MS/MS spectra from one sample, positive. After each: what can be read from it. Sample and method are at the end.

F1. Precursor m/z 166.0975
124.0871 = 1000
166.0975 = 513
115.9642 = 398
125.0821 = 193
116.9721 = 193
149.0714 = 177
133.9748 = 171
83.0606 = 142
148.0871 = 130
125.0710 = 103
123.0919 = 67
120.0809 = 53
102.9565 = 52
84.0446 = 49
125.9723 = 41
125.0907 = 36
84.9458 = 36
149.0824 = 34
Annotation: C8H12N3O+; most likely C8H11N3O as [M+H]+. No structure assigned. This scan alone may not settle the call. RT 11.8 min.
Assigned peaks: 166.0975 C8H12N3O+ (precursor); 149.0714 C8H9N2O+ (loss of NH3); 148.0871 C8H10N3+ (loss of H2O); 125.0710 C6H9N2O+ (loss of C2H3N); 124.0871 C6H10N3+ (loss of C2H2O); 123.0919 C7H11N2+ (loss of HNCO); 84.0446 C4H6NO+ (loss of C4H6N2); 83.0606 C4H7N2+ (loss of C4H5NO)

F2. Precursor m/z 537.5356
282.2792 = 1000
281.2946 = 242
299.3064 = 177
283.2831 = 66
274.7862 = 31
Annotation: Tentatively N-[2-(hexadecanoylamino)ethyl]hexadecanamide, CCCCCCCCCCCCCCCC(=O)NCCNC(=O)CCCCCCCCCCCCCCC or a related isomer (C34H68N2O2, [M+H]+). Likely class: Fatty Acyls. RT 11.1 min.
Assigned peaks: 299.3064 C18H39N2O+; 282.2792 C18H36NO+; 281.2946 C18H37N2+
Structure candidates for C34H68N2O2 [M+H]+, most likely first: 53% N-[2-(hexadecanoylamino)ethyl]hexadecanamide, CCCCCCCCCCCCCCCC(=O)NCCNC(=O)CCCCCCCCCCCCCCC; 47% something else

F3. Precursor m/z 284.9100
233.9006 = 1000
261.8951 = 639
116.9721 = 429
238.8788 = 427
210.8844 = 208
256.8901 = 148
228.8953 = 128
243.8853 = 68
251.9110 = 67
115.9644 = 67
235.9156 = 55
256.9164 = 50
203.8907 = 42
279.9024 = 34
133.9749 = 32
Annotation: Likely inorganic or metal-containing ion. RT 10.8 min.

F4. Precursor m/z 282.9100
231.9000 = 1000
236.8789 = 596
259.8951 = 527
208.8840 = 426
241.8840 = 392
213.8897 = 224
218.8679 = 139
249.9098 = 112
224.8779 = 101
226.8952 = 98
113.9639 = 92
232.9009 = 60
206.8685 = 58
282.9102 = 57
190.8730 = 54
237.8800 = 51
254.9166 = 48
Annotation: Likely inorganic or metal-containing ion. RT 9.3 min.

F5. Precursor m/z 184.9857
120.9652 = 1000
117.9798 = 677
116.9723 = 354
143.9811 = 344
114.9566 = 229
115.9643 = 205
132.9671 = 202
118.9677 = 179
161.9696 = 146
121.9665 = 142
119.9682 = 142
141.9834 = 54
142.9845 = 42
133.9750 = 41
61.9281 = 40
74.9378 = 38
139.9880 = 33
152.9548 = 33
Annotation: Likely inorganic or metal-containing ion. This scan alone may not settle the call. RT 9.7 min.

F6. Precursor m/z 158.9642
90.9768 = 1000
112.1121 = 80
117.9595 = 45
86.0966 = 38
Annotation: Likely inorganic or metal-containing ion. RT 11.8 min.

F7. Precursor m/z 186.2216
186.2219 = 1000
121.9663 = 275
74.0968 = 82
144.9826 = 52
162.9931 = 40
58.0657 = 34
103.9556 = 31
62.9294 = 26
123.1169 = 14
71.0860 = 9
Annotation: Best ion formula, uncertain: C12H28N+. RT 11.8 min.

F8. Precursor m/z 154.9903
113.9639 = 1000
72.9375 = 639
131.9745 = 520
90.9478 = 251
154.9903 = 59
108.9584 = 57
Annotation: Likely inorganic or metal-containing ion. RT 9.4 min.

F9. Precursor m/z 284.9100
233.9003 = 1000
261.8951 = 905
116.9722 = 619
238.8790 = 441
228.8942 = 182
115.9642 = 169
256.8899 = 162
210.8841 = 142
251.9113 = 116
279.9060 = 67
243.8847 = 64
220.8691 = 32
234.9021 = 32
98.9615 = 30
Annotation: Likely inorganic or metal-containing ion. RT 9.8 min.

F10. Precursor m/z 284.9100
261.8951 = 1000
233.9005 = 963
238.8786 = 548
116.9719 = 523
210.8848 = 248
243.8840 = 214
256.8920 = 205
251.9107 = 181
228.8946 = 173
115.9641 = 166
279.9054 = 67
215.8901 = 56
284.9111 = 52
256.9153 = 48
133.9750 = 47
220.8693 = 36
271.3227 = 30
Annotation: Likely inorganic or metal-containing ion. RT 10.3 min.

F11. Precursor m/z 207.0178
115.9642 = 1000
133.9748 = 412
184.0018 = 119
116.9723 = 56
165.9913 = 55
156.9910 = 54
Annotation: Likely inorganic or metal-containing ion. This scan alone may not settle the call. RT 9.5 min.

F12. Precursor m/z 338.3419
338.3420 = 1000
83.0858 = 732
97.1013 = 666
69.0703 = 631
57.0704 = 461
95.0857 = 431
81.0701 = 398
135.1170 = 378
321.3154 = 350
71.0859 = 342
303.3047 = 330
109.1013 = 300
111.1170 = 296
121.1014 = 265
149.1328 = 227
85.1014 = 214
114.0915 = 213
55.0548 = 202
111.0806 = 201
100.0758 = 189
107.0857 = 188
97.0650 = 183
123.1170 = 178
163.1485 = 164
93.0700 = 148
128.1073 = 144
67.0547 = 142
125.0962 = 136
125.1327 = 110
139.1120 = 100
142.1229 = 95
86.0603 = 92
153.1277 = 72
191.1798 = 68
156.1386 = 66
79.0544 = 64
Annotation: C22H44NO+; most likely C22H43NO as [M+H]+. No structure assigned. Likely class: Fatty Acyls. RT 9.3 min.
Assigned peaks: 338.3420 C22H44NO+ (precursor); 321.3154 C22H41O+ (loss of NH3); 303.3047 C22H39+ (loss of H2O + NH3); 163.1485 C12H19+; 156.1386 C9H18NO+; 153.1277 C10H17O+; 149.1328 C11H17+; 142.1229 C8H16NO+; 139.1120 C9H15O+; 135.1170 C10H15+; 128.1073 C7H14NO+; 125.1327 C9H17+; 125.0962 C8H13O+; 123.1170 C9H15+; 121.1014 C9H13+; 114.0915 C6H12NO+; 111.1170 C8H15+; 111.0806 C7H11O+; 109.1013 C8H13+; 107.0857 C8H11+; 100.0758 C5H10NO+; 97.1013 C7H13+; 97.0650 C6H9O+; 95.0857 C7H11+; 93.0700 C7H9+; 86.0603 C4H8NO+; 85.1014 C6H13+; 83.0858 C6H11+; 81.0701 C6H9+; 79.0544 C6H7+; 71.0859 C5H11+; 69.0703 C5H9+; 67.0547 C5H7+; 57.0704 C4H9+; 55.0548 C4H7+

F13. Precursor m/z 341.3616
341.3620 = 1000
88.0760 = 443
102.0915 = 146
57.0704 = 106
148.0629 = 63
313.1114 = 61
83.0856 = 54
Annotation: Best ion formula, uncertain: C22H46NO+. What was isolated is the M+1 isotope of that ion. RT 9.5 min.

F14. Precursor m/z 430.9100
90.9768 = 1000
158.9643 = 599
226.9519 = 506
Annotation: Likely inorganic or metal-containing ion. RT 11.8 min.

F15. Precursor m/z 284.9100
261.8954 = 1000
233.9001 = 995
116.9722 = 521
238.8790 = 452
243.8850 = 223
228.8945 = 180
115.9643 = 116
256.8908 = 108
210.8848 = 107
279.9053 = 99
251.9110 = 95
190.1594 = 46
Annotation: Likely inorganic or metal-containing ion. RT 11.3 min.

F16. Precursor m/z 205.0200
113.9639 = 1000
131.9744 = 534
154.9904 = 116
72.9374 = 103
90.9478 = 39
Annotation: Likely inorganic or metal-containing ion. RT 11.8 min.

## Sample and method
Sample origin: Mus musculus
Acquired on: Q Exactive
Preparation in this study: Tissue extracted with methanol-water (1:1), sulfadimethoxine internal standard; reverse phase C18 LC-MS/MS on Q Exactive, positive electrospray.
Run details: extract: methanol-water (1:1); method: reverse phase C18, positive ESI, Q Exactive; material: jejunum
Dataset: ABX 3D Mouse Plates 1-16
Tags: 3DMouse
